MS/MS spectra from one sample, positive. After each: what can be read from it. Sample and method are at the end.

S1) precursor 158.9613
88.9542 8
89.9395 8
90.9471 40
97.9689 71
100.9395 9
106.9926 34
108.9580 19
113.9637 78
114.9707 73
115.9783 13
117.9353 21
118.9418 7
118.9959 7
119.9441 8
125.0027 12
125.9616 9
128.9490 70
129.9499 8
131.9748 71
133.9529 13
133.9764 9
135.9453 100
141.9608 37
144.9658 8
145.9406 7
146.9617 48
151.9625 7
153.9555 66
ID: Reads as inorganic or metal-containing ion. Estimated probability 0.80. Retention time: 901 s.

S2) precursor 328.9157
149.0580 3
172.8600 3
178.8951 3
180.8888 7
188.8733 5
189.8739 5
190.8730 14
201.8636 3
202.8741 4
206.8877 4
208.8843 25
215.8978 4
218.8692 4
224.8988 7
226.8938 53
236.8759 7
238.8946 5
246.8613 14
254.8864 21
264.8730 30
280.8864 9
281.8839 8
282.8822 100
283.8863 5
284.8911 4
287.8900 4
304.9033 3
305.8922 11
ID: Reads as inorganic or metal-containing ion. Estimated probability 0.80. Retention time: 895 s.

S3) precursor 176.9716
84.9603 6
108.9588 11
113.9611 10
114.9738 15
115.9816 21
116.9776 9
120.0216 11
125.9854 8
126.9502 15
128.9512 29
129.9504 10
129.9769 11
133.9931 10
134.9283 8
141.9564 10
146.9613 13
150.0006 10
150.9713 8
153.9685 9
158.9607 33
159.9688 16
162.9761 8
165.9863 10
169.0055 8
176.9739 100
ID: Reads as inorganic or metal-containing ion. Estimated probability 0.65. Retention time: 894 s.

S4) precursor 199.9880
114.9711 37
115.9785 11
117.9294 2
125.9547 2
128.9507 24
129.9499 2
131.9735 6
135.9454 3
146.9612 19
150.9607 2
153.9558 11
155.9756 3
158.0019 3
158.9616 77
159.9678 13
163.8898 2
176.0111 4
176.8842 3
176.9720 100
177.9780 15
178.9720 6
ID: Reads as inorganic or metal-containing ion. Estimated probability 0.80. Retention time: 896 s.

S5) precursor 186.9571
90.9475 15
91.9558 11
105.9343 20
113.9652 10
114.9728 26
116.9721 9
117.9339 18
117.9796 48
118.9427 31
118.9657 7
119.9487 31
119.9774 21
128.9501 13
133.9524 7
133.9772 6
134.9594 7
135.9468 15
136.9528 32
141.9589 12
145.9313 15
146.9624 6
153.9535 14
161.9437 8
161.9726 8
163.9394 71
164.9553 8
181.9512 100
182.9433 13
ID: Reads as inorganic or metal-containing ion. Estimated probability 0.80. Retention time: 898 s.

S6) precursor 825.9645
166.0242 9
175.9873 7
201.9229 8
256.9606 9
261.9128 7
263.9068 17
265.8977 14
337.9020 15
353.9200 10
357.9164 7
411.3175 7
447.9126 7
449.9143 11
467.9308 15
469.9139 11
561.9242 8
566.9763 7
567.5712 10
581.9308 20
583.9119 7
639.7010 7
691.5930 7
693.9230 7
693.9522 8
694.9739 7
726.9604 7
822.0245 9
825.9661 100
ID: Precursor loses C5H8O4 to 693.9230. By mass alone: 166.0242 C6H4N3O3+. Retention time: 901 s.

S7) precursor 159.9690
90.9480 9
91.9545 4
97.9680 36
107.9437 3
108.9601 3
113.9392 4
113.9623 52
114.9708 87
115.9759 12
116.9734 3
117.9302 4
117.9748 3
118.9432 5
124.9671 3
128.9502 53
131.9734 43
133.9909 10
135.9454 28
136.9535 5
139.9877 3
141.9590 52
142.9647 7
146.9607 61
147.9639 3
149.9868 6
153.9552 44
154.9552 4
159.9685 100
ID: Reads as inorganic or metal-containing ion. Estimated probability 0.80. Retention time: 896 s.

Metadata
Organism or sample type: Citrus sinensis
Acquired on: maXis 4G
Preparation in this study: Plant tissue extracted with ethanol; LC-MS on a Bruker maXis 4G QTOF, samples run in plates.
Genotype: rootstock: 897 (Cleo x Flying Dragon Trifoliate)
Health: Non-Survivor
Strain: Ruby Red
Material: Leaf
Hlb disease rating: 1
Study: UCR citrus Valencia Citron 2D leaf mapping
